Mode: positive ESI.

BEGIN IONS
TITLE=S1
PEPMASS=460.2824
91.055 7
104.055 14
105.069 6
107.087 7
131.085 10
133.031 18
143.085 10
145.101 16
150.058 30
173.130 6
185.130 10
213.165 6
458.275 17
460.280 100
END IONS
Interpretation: Small ions: 145.101 C11H13+, 143.085 C11H11+, 107.087 C8H11+, 91.055 C7H7+. Possible markers: 91.055 (benzyl or tropylium). RT = 462 s

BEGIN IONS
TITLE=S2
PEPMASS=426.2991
98.985 12
117.070 7 C9H9+
118.086 8 C5H12NO2+
119.086 8 C9H11+
133.101 6 C10H13+
147.116 7
155.013 9
173.024 5
173.132 7
188.068 6 C9H11NNaO2+
327.233 9 C22H31O2+ (loss of C3H10NNaO)
327.291 13 C20H39O3+ (loss of C5H2NNa)
424.282 16
426.298 100 precursor
END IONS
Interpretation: The ion is C25H41NNaO3+. Likely class: Carboxylic acids and derivatives. This ion alone may not settle the call. Confidence 0.95. RT = 473 s

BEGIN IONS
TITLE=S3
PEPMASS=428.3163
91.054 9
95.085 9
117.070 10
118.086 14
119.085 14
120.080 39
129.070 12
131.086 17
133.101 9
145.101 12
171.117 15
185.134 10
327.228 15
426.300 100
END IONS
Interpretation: Ion C27H42NO3+, likely [M+H]+ of C27H41NO3; structure open. RT = 468 s

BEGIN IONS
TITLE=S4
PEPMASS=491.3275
105.071 4
119.085 5 C9H11+
130.066 5 C9H8N+
131.087 3
132.081 7 C9H10N+
133.102 4 C10H13+
144.082 5
146.061 28 C9H8NO+
159.093 29 C10H11N2+
170.061 6 C11H8NO+
188.072 100 C11H10NO2+
189.074 9
203.181 4
205.097 8 C11H13N2O2+
END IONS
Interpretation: A weak lead: FA 20:4 amide of tryptophan, C31H42N2O3, [M+H]+. Confidence 0.57. RT = 468 s

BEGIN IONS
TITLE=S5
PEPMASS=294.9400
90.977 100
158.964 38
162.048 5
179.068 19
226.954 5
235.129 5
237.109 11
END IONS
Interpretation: Reads as inorganic or metal-containing ion. Confidence 0.80. RT = 731 s

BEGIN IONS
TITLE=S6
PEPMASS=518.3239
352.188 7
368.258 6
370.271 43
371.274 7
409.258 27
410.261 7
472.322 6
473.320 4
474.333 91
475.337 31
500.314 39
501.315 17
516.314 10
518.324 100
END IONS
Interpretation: Candidate ion formulas, none certain: C24H50NNaO7P+, score 0.23. Mass differences fit H2O to 500.314, CO2 to 474.333. RT = 511 s

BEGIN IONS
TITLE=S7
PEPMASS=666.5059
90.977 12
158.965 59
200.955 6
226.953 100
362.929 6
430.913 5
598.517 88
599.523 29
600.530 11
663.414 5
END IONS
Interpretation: Reads as inorganic or metal-containing ion. Confidence 0.80. RT = 670 s

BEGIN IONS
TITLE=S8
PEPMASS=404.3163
91.055 29 C7H7+
105.070 33 C8H9+
118.086 50 C5H12NO2+
119.086 46 C9H11+
120.082 100 C8H10N+
131.086 22 C10H11+
133.101 32 C10H13+
147.117 26 C11H15+
166.087 40 C9H12NO2+
171.118 18 C13H15+
185.132 21
203.181 24 C15H23+
269.226 16 C20H29+
287.238 25 C20H31O+
END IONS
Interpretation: Likely Phe-C16:0, CCCCCCCCCCCCCCCC(=O)NC(Cc1ccccc1)C(=O)O or a close isomer (C25H41NO3, [M+H]+). Likely class: Carboxylic acids and derivatives. Confidence 0.80. RT = 468 s.
Structure candidates for C25H41NO3 [M+H]+, most likely first: Phe-C16:0, CCCCCCCCCCCCCCCC(=O)NC(Cc1ccccc1)C(=O)O: 15%; none of these: 85%

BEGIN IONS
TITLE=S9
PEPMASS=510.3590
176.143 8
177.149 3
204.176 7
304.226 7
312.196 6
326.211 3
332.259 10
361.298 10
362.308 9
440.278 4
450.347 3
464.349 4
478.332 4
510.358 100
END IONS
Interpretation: Ion formula probably C32H48NO4+. RT = 528 s

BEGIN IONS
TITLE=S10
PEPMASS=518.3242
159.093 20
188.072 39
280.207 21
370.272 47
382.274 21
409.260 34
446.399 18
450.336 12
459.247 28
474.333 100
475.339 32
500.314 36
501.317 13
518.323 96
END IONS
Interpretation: Candidate ion formulas, none certain: C28H44N3O6+, score 0.43; C24H50NNaO7P+, score 0.39. Mass differences fit H2O to 500.314, CO2 to 474.333. RT = 483 s

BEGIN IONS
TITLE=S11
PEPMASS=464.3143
154.086 3
299.061 1
332.234 1
351.231 10 C22H32NaO2+
352.234 2
462.298 1
462.358 1
464.314 100 precursor
END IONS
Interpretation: Ion C28H43NNaO3+, likely [M+Na]+ of C28H43NO3; structure open. Likely class: Carboxylic acids and derivatives. This ion alone may not settle the call. Confidence 0.88. RT = 478 s

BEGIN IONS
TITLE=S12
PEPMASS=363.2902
95.084 11
109.065 13 C7H9O+
109.102 7 C8H13+
121.102 10 C9H13+
123.081 94 C8H11O+
124.084 13
135.082 11 C9H11O+
145.103 8 C11H13+
149.134 9 C11H17+
179.144 100 C12H19O+
307.227 34 C19H31O3+ (loss of C4H8)
308.229 11
331.263 18 C22H35O2+ (loss of CH4O)
363.290 60 precursor
END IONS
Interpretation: Ion C23H39O3+, likely [M+H]+ of C23H38O3; structure open. Confidence 0.81. RT = 494 s.
Structure candidates for C23H38O3 [M+H]+, most likely first: methyl 11-(3,4-dimethyl-5-pentylfuran-2-yl)undec-10-enoate, CCCCCc1oc(C=CCCCCCCCCC(=O)OC)c(C)c1C: 36%; none of these: 64%

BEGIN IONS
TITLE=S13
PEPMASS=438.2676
107.085 11 C8H11+
109.101 12 C8H13+
126.022 100 C2H8NO3S+
131.086 15 C10H11+
133.103 13 C10H13+
145.102 17 C11H13+
147.118 23 C11H15+
159.120 19 C9H19S+
161.133 12 C12H17+
173.133 22 C13H17+
187.150 13 C14H19+
215.181 16 C16H23+
313.254 44 C22H33O+
438.268 36 precursor
END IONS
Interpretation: A weak lead: FA 22:5 amide of taurine, C24H39NO4S, [M+H]+. Confidence 0.53. RT = 451 s

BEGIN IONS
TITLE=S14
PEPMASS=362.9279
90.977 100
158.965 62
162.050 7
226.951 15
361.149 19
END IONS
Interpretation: Probably not a sample metabolite as such: salt cluster ion, C2H9O10SNa6+. Confidence 0.97. RT = 661 s

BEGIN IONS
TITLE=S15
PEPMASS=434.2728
104.053 32 C4H10NS+
117.070 14 C9H9+
119.086 14 C9H11+
131.086 34 C10H11+
133.031 39 C5H9O2S+
145.102 16 C11H13+
148.003 16
150.059 46 C5H12NO2S+
159.119 18
173.133 15 C13H17+
195.003 42
201.164 19 C15H21+
313.275 100 C19H37O3+
314.275 26
END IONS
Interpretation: A weak lead: FA 20:5 amide of methionine, C25H39NO3S, [M+H]+. Confidence 0.68. RT = 445 s

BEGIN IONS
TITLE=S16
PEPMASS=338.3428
83.086 81 C6H11+
95.086 35 C7H11+
97.102 76 C7H13+
100.077 43 C5H10NO+
109.102 36 C8H13+
111.081 43 C7H11O+
111.116 39
114.092 44 C6H12NO+
121.101 52 C9H13+
135.117 100 C10H15+
149.134 42
163.148 37 C12H19+
303.306 40 C22H39+ (loss of H2O + NH3)
338.341 53 precursor
END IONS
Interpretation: Ion C22H44NO+, likely [M+H]+ of C22H43NO; structure open. Likely class: Fatty Acyls. Confidence 0.96. RT = 569 s

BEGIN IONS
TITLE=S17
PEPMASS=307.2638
81.070 78 C6H9+
82.075 14
91.055 16 C7H7+
93.070 18 C7H9+
95.086 100 C7H11+
105.071 21 C8H9+
107.086 20 C8H11+
109.102 64 C8H13+
123.116 24
131.085 15 C10H11+
135.117 19 C10H15+
145.102 14 C11H13+
149.132 14
307.267 18 precursor
END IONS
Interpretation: Ion C20H35O2+, likely [M+H]+ of C20H34O2; structure open. Confidence 0.80. RT = 495 s

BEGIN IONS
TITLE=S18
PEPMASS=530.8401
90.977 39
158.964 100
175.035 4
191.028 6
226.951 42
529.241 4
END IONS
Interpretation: Probably not a sample metabolite as such: salt cluster ion, C5H9O12Cl2Na7K+. Confidence 0.85. RT = 700 s

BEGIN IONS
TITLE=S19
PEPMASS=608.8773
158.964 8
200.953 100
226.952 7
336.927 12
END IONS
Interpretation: Reads as inorganic or metal-containing ion. Confidence 0.80. RT = 749 s

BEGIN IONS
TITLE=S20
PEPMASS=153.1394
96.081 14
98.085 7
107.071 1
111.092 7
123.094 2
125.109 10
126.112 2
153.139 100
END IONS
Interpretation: Mass differences fit C2H4 to 125.109, C3H6 to 111.092. Small ions: 111.092 C6H11N2+, 96.081 C6H10N+. RT = 710 s

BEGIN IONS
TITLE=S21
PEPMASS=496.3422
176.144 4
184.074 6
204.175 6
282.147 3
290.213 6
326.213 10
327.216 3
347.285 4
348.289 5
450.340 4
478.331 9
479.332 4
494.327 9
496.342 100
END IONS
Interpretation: Mass differences fit H2O to 478.331. RT = 512 s

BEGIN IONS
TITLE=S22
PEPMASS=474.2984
119.086 11 C9H11+
120.081 100 C8H10N+
129.070 8 C10H9+
131.084 14
145.102 8 C11H13+
157.103 7
159.116 7
166.087 31 C9H12NO2+
169.102 6 C13H13+
171.116 9
185.134 7 C14H17+
188.069 16 C9H11NNaO2+
472.280 11
474.297 81 precursor
END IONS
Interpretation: Probably FA 20:4 amide of phenylalanine, C29H41NO3, as [M+Na]+. Confidence 0.78. RT = 482 s

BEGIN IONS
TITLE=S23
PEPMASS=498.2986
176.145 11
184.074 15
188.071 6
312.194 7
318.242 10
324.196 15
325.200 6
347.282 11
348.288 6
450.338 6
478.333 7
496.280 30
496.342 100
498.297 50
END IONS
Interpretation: The ion is C31H41NNaO3+. This ion alone may not settle the call. RT = 478 s

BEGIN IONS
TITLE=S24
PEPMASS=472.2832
134.983 4
136.076 3 C8H10NO+
142.062 4 C8H9NNa+
188.069 28 C9H11NNaO2+
209.014 4
209.076 4
232.990 3
325.216 6
337.272 6
377.264 5
470.265 8
472.282 100 precursor
END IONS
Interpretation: A weak lead: FA 20:5 amide of phenylalanine, C29H39NO3, [M+Na]+. This ion alone may not settle the call. Confidence 0.64. RT = 462 s

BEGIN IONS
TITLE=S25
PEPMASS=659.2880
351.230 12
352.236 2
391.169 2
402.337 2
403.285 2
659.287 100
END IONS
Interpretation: Candidate ion formulas, none certain: C26H47N2O17+, score 0.11. RT = 499 s

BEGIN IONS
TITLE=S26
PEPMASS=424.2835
120.082 16 C8H10N+
123.044 7 C7H7O2+
136.077 20 C8H10NO+
137.079 6
140.070 6 C5H11NNaO2+
165.054 10 C9H9O3+
166.060 6
166.089 4
182.080 13 C7H13NNaO3+
183.084 8
311.257 5
421.319 6
422.269 7
424.283 100 precursor
END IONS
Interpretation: Probably FA 16:1 amide of phenylalanine, C25H39NO3, as [M+Na]+. Confidence 0.73. RT = 448 s

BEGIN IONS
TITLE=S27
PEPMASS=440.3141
86.097 13 C5H12N+
131.086 7 C10H11+
132.102 10 C6H14NO2+
133.102 5 C10H13+
145.101 5 C11H13+
154.084 4 C6H13NNaO2+
157.101 5 C12H13+
159.092 4
159.116 5
171.118 6 C13H15+
188.071 6 C11H10NO2+
327.230 6 C20H32NaO2+
438.296 5
440.314 100 precursor
END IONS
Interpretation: Ion C26H43NNaO3+, likely [M+Na]+ of C26H43NO3; structure open. Likely class: Carboxylic acids and derivatives. This ion alone may not settle the call. Confidence 0.90. RT = 481 s

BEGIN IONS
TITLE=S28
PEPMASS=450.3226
176.145 6 C12H18N+
180.102 6 C10H14NO2+
278.213 6 C17H28NO2+
318.241 9
320.259 11 C20H34NO2+
364.248 27 C21H34NO4+ (loss of C5H10O)
365.251 6
388.285 10 C24H38NO3+ (loss of C2H6O2)
406.298 21 C24H40NO4+ (loss of C2H4O)
406.330 22
407.295 7
407.338 6
432.311 8 C26H42NO4+ (loss of H2O)
450.322 100 precursor
END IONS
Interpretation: Ion formula probably C26H44NO5+. Confidence 0.83. RT = 445 s

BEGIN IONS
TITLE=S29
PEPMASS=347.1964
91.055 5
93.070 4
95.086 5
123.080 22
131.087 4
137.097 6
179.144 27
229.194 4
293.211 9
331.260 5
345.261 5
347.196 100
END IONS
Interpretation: Small ions: 137.097 C9H13O+, 131.087 C10H11+, 95.086 C7H11+, 93.070 C7H9+, 91.055 C7H7+. Possible markers: 91.055 (benzyl or tropylium). RT = 457 s

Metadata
Source: Kyphosus
Mass spectrometer: maXis
Sample: material: gut digesta; method: polar C18, ESI positive, DDA, maXis HD; gut section: midgut 2; extract: 50% MeOH/H2O
Project: Fishgut Samples from Kona June 2019
Tags: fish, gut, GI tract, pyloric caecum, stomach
